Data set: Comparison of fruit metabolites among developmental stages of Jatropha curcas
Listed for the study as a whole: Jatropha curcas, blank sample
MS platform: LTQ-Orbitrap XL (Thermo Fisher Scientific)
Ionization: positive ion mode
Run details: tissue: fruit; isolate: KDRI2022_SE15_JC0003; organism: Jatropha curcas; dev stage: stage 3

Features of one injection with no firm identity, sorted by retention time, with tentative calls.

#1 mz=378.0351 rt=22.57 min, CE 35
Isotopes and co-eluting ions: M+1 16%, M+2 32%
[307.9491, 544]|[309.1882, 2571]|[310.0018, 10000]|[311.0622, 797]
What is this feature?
Likely inorganic or metal-containing ion. A better scan would help confirm this. (p = 0.78)

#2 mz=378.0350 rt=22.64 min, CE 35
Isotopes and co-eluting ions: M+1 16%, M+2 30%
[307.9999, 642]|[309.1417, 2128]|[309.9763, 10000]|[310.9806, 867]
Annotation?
Likely inorganic or metal-containing ion. (p = 0.80)

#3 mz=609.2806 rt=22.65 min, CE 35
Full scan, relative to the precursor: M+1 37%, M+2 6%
[195.0519, 1537]|[196.1683, 615] "C12H22NO+"|[236.1236, 685]|[237.2353, 419]|[365.2332, 740] "C21H33O5+"|
[366.1942, 1139]|[368.3085, 639]|[369.2701, 891]|[397.2198, 5698]|[398.2239, 10000]|
[436.0833, 1105]|[437.2365, 1066]|[448.2261, 5039] "C31H30NO2+"|[449.1953, 9556]|[577.3184, 589]|
[578.3039, 3408]|[592.1076, 491]|[593.2391, 316]
What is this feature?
Tentatively Reserpine, COC(=O)C1C2CC3c4[nH]c5cc(OC)ccc5c4CCN3CC2CC(OC(=O)c2cc(OC)c(OC)c(OC)c2)C1OC (C33H40N2O9, [M+H]+). (p = 0.56).
Possible structures for C33H40N2O9 [M+H]+ (probability): Reserpine, COC(=O)C1C2CC3c4[nH]c5cc(OC)ccc5c4CCN3CC2CC(OC(=O)c2cc(OC)c(OC)c(OC)c2)C1OC (56%); Methoserpidine, COC(=O)C1C2CC3c4[nH]c5ccc(OC)cc5c4CCN3CC2CC(OC(=O)c2cc(OC)c(OC)c(OC)c2)C1OC (16%); not listed (28%)

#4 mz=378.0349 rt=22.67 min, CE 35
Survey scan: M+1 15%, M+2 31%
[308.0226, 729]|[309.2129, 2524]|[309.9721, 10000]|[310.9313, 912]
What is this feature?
Likely inorganic or metal-containing ion. A better scan would help confirm this. (p = 0.78)

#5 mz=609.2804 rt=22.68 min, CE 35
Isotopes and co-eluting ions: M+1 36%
[195.0813, 1621] "C14H11O+"|[196.1103, 520] "C14H14N+"|[236.1651, 636] "C14H22NO2+"|[237.1774, 405]|[365.2467, 671]|
[366.2661, 1116]|[368.1670, 820]|[369.2364, 914] "C19H33N2O5+"|[397.2205, 5420]|[398.2704, 10000] "C25H36NO3+"|
[436.2017, 679]|[437.1542, 1357] "C20H25N2O9+"|[448.2432, 5688]|[449.2457, 9639]|[577.4124, 548]|
[578.2728, 3225]|[592.1970, 376]|[593.3206, 337]
Which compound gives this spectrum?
Tentatively Reserpine, COC(=O)C1C2CC3c4[nH]c5cc(OC)ccc5c4CCN3CC2CC(OC(=O)c2cc(OC)c(OC)c(OC)c2)C1OC (C33H40N2O9, [M+H]+). A better scan would help confirm this. (p = 0.52).
Possible structures for C33H40N2O9 [M+H]+ (probability): Reserpine, COC(=O)C1C2CC3c4[nH]c5cc(OC)ccc5c4CCN3CC2CC(OC(=O)c2cc(OC)c(OC)c(OC)c2)C1OC (52%); Methoserpidine, COC(=O)C1C2CC3c4[nH]c5ccc(OC)cc5c4CCN3CC2CC(OC(=O)c2cc(OC)c(OC)c(OC)c2)C1OC (12%); not listed (36%)

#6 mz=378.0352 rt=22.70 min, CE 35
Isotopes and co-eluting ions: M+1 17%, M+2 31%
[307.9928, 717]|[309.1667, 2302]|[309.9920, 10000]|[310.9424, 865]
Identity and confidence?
Likely inorganic or metal-containing ion. A better scan would help confirm this. (p = 0.78)

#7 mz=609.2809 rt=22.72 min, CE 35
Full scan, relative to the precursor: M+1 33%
[195.1121, 1871] "C10H15N2O2+"|[196.1553, 451]|[236.1819, 727]|[237.1474, 414] "C14H21O3+"|[365.1996, 815] "C26H25N2+"|
[366.2545, 1316]|[368.2291, 1064]|[369.2911, 1060]|[397.1768, 6104]|[398.2306, 10000] "C24H32NO4+"|
[435.4124, 383]|[436.2695, 1044]|[437.1293, 1086]|[448.1747, 6602] "C26H26NO6+"|[449.2217, 9512] "C30H29N2O2+"|
[577.3483, 841]|[578.2890, 3540]|[592.2736, 345]|[593.3622, 396]
Annotation?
Tentatively Reserpine, COC(=O)C1C2CC3c4[nH]c5cc(OC)ccc5c4CCN3CC2CC(OC(=O)c2cc(OC)c(OC)c(OC)c2)C1OC (C33H40N2O9, [M+H]+). A better scan would help confirm this. (p = 0.52).
Possible structures for C33H40N2O9 [M+H]+ (probability): Reserpine, COC(=O)C1C2CC3c4[nH]c5cc(OC)ccc5c4CCN3CC2CC(OC(=O)c2cc(OC)c(OC)c(OC)c2)C1OC (52%); Methoserpidine, COC(=O)C1C2CC3c4[nH]c5ccc(OC)cc5c4CCN3CC2CC(OC(=O)c2cc(OC)c(OC)c(OC)c2)C1OC (12%); not listed (36%)

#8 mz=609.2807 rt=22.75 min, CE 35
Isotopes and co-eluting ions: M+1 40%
[195.0735, 1951]|[196.1027, 565]|[236.1349, 790]|[237.2270, 301]|[365.3491, 873]|
[366.2586, 1139]|[368.2533, 852]|[369.2129, 771]|[397.2296, 5630]|[398.2475, 10000] "C28H32NO+"|
[436.1884, 909]|[437.1771, 1281] "C22H29O9+"|[448.1982, 6934] "C23H30NO8+"|[449.1802, 10000] "C23H29O9+"|[561.2064, 307]|
[577.2178, 484]|[578.2973, 3833]|[592.1723, 429]|[593.2304, 421]
Which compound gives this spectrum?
Tentatively Methoserpidine, COC(=O)C1C2CC3c4[nH]c5ccc(OC)cc5c4CCN3CC2CC(OC(=O)c2cc(OC)c(OC)c(OC)c2)C1OC or a related isomer (C33H40N2O9, [M+H]+). A better scan would help confirm this. (p = 0.51).
Possible structures for C33H40N2O9 [M+H]+ (probability): Reserpine, COC(=O)C1C2CC3c4[nH]c5cc(OC)ccc5c4CCN3CC2CC(OC(=O)c2cc(OC)c(OC)c(OC)c2)C1OC (23%); Methoserpidine, COC(=O)C1C2CC3c4[nH]c5ccc(OC)cc5c4CCN3CC2CC(OC(=O)c2cc(OC)c(OC)c(OC)c2)C1OC (22%); not listed (55%)
